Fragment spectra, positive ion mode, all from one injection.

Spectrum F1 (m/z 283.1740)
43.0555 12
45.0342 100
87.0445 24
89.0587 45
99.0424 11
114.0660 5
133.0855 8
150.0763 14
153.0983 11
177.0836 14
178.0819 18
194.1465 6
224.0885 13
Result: Tentatively Hexaethylene glycol, OCCOCCOCCOCCOCCOCCO (C12H26O7, [M+H]+). This spectrum alone may not be enough to confirm it.
Ranked candidates for C12H26O7 [M+H]+: Hexaethylene glycol, OCCOCCOCCOCCOCCOCCO 55%; something else 45%
Fragment ions: 45.0342 = C2H5O+; 87.0445 = C4H7O2+ (loss of C8H20O5); 89.0587 = C4H9O2+ (loss of C8H18O5); 133.0855 = C6H13O3+ (loss of C6H14O4)

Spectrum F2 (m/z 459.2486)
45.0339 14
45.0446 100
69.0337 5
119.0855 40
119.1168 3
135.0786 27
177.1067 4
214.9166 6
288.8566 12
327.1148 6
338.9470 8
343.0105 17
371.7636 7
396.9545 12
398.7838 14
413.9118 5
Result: Fragments with one fitting formula: 119.0855 C9H11+, 69.0337 C4H5O+, 45.0339 C2H5O+.

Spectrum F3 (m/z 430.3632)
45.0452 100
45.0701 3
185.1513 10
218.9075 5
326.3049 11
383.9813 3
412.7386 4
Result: Formula candidates: C23H48N3O4+ (66% of fragment height).

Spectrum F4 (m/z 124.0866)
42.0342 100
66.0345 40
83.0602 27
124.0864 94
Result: Likely formula C6H9N3 ([M+H]+, ion C6H10N3+).
Ranked candidates for C6H9N3 [M+H]+: 2,4,6-trimethyl-1,3,5-triazine, Cc1nc(C)nc(C)n1 31%; something else 69%
Fragment ions: 42.0342 = C2H4N+ (loss of C4H6N2); 66.0345 = C4H4N+ (loss of C2H6N2); 83.0602 = C4H7N2+ (loss of C2H3N); 124.0864 = C6H10N3+ (precursor)

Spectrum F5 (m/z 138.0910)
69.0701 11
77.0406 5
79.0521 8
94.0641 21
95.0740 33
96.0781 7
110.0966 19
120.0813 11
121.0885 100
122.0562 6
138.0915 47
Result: Likely formula C8H11NO ([M+H]+, ion C8H12NO+).
Ranked candidates: 2,4,6-Trimethylpyridine 1-oxide, Cc1cc(C)[n+]([O-])c(C)c1 as [M+H]+ 25%; 1-hydroxy-2,4,5-trimethylpyridin-1-ium, Cc1cc(C)[n+](O)cc1C as [M]+ 13%; 1-hydroxy-2,3,6-trimethylpyridin-1-ium, Cc1ccc(C)[n+](O)c1C as [M]+ 9%; 1-hydroxy-2,3,4-trimethylpyridin-1-ium, Cc1cc[n+](O)c(C)c1C as [M]+ 7%; 2,3,5-trimethyl-1-oxidopyridin-1-ium, Cc1cc(C)c(C)[n+]([O-])c1 as [M+H]+ 4%; something else 42%
Fragment ions: 69.0701 = C5H9+ (loss of C3H3NO); 94.0641 = C6H8N+ (loss of C2H4O); 110.0966 = C7H12N+ (loss of CO); 120.0813 = C8H10N+ (loss of H2O); 121.0885 = C8H11N+•; 138.0915 = C8H12NO+ (precursor)

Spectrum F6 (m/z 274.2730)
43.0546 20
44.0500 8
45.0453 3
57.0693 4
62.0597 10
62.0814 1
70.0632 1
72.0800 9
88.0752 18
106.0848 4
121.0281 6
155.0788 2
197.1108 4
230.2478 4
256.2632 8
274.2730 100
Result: [M+H]+ of C16H35NO2; probably Lauryldiethanolamine, CCCCCCCCCCCCN(CCO)CCO or a near isomer. Class: Organonitrogen compounds.
Ranked candidates for C16H35NO2 [M+H]+: Lauryldiethanolamine, CCCCCCCCCCCCN(CCO)CCO 83%; something else 17%
Fragment ions: 43.0546 = C3H7+; 44.0500 = C2H6N+; 57.0693 = C4H9+; 62.0597 = C2H8NO+; 72.0800 = C4H10N+; 88.0752 = C4H10NO+ (loss of C12H26O); 230.2478 = C14H32NO+ (loss of C2H4O); 256.2632 = C16H34NO+ (loss of H2O); 274.2730 = C16H36NO2+ (precursor)

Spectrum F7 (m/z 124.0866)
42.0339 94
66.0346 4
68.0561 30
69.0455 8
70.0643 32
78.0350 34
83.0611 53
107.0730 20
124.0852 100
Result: Fragments with one fitting formula: 83.0611 C4H7N2+, 70.0643 C4H8N+, 69.0455 C3H5N2+, 42.0339 C2H4N+. Often a marker: 70.0643 (proline immonium); isomers are possible.

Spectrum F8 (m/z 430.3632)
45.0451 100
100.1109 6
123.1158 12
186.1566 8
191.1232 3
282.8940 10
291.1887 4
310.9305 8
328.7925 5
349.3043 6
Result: Fragments with one fitting formula: 100.1109 C6H14N+. Formula candidates: C23H48N3O4+ (48% of fragment height).

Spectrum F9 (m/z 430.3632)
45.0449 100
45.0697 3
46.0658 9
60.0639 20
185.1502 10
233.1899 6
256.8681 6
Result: Fragments with one fitting formula: 46.0658 C2H8N+. Formula candidates: C23H48N3O4+ (63% of fragment height).

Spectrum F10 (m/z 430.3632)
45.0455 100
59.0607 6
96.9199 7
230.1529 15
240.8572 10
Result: Fragments with one fitting formula: 59.0607 C2H7N2+. Formula candidates: C23H48N3O4+ (62% of fragment height).

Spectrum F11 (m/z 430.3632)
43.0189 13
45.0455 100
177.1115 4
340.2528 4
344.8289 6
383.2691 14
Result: Formula candidates: C23H48N3O4+ (41% of fragment height).

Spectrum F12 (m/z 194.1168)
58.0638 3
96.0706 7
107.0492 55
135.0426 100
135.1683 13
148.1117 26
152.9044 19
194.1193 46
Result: Losses from the precursor: CH2O2 to 148.1117, C3H9N to 135.0426. Fragments with one fitting formula: 148.1117 C10H14N+.

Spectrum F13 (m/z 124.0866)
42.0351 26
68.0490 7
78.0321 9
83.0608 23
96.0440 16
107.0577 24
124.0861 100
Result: Tentative composition C6H10N3+. This spectrum alone may not be enough to confirm it.

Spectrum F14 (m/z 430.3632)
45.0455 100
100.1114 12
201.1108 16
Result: Fragments with one fitting formula: 100.1114 C6H14N+. Formula candidates: C23H48N3O4+ (87% of fragment height).

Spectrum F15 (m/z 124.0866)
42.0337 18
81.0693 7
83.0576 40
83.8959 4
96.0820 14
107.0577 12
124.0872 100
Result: Ion formula C6H10N3+; adduct and structure open. This scan alone may not settle the call.

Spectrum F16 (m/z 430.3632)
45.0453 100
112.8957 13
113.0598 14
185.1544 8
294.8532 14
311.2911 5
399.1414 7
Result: Formula candidates: C23H48N3O4+ (63% of fragment height).

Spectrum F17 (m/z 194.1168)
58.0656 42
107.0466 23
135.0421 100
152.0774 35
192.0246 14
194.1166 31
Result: Tentative composition C11H16NO2+. This spectrum alone may not be enough to confirm it. Much of the strong signal is not assigned to this ion.

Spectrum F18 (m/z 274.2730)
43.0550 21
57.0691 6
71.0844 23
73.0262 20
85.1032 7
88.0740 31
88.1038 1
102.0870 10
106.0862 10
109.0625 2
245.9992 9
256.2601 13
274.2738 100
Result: Ion formula C16H36NO2+; adduct and structure open.

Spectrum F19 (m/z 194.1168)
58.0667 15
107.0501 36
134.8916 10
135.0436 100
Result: Ion formula C11H16NO2+; adduct and structure open. This scan alone may not settle the call.
Fragment ions: 135.0436 = C8H7O2+ (loss of C3H9N)

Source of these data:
Source: Homo sapiens
Acquired on: 6545 Q-TOF LC/MS
Data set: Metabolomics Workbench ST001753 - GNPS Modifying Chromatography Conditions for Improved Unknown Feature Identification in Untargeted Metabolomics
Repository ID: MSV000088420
